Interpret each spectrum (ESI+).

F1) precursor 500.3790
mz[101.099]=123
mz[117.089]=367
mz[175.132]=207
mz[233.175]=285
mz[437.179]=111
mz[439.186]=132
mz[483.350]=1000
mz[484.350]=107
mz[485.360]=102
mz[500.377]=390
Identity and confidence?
[M+NH4]+ of C24H50O9; probably PPG (8), CC(O)COC(C)COC(C)COC(C)COC(C)COC(C)COC(C)COC(C)CO or a near isomer. A better scan would help confirm this. RT 264 s.
Structure candidates for C24H50O9 [M+NH4]+, most likely first: PPG (8), CC(O)COC(C)COC(C)COC(C)COC(C)COC(C)COC(C)COC(C)CO, p=41%; CC(O)COC(C)COC(C)COC(C)COCC(C)OCC(C)OCC(C)OCC(C)O, p=7%; OCCCOCCCOCCCOCCCOCCCOCCCOCCCOCCCO, p=3%; other, p=49%

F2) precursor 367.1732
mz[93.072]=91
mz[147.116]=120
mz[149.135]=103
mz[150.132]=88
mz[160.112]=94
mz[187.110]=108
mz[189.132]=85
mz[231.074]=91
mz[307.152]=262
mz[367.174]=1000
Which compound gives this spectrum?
Best ion formula, uncertain: C17H28NaO7+. A better scan would help confirm this. RT 265 s.

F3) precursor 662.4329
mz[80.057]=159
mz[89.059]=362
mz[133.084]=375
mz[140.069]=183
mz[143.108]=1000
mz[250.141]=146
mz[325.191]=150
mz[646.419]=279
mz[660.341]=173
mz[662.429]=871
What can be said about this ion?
Ion formula C30H64NO14+; adduct and structure open. A better scan would help confirm this. RT 265 s.

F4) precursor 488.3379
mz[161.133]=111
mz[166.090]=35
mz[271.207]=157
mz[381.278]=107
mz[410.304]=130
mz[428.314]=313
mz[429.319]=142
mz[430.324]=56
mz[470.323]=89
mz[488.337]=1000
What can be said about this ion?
Ion C29H46NO5+, likely [M+H]+ of C29H45NO5; structure open. Likely class: Steroids and steroid derivatives. RT 266 s.

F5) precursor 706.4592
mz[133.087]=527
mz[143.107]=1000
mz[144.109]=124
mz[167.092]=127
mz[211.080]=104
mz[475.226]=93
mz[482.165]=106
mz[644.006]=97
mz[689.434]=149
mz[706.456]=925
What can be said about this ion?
Best ion formula, uncertain: C32H68NO15+. RT 266 s.

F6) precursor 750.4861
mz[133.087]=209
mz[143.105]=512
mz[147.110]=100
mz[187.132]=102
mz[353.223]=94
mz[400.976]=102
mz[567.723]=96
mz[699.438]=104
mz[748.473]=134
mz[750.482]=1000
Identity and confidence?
Best ion formula, uncertain: C34H72NO16+. A better scan would help confirm this. RT 267 s.

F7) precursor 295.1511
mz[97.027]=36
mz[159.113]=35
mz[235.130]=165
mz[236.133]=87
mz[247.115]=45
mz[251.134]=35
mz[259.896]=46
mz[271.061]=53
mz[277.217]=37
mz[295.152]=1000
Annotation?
Best ion formula, uncertain: C14H24NaO5+. RT 270 s.

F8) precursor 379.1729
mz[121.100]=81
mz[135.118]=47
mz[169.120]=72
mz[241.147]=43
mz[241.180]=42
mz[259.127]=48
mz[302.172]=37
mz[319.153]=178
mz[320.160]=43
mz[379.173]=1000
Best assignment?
Best ion formula, uncertain: C18H28NaO7+. RT 271 s.

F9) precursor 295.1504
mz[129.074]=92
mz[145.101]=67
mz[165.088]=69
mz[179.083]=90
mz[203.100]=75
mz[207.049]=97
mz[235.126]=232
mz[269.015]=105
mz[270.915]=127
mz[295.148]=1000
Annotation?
Low-mass fragments fit 145.101 C11H13+. RT 271 s.

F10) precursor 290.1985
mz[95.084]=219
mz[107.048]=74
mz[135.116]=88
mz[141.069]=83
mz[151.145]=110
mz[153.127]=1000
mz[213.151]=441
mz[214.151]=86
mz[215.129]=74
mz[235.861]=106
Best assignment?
No annotation. RT 271 s.

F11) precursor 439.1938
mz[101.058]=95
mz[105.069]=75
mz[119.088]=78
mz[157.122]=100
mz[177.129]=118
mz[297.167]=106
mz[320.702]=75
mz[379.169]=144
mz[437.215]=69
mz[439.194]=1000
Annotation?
Best ion formula, uncertain: C20H32NaO9+. A better scan would help confirm this. RT 273 s.

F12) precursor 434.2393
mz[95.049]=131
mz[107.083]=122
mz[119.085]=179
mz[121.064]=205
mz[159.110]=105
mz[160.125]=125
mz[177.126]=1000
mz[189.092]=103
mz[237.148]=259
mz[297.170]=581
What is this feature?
Ion formula C20H36NO9+; adduct and structure open. A better scan would help confirm this. RT 273 s.

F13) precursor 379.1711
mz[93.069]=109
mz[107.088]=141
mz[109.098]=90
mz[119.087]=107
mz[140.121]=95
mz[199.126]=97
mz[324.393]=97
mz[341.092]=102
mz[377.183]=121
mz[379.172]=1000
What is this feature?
Best ion formula, uncertain: C18H28NaO7+. A better scan would help confirm this. RT 273 s.

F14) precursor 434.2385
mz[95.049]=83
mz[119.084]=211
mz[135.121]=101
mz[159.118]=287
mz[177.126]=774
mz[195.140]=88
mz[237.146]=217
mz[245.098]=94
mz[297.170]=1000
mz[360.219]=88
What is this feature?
Best ion formula, uncertain: C20H36NO9+. RT 274 s.

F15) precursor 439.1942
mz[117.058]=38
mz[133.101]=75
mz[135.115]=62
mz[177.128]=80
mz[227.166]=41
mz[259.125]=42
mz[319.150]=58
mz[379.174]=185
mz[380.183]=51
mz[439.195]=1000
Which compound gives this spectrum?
Best ion formula, uncertain: C20H32NaO9+. RT 274 s.

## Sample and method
Organism or sample type: Homo sapiens
Instrument: maXis impact HD
Extract: 90% ethanol-water
Method: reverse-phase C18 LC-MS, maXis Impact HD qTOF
Material: stool (fecal swab)
Study: American Gut Phase 1 - Metabolomics
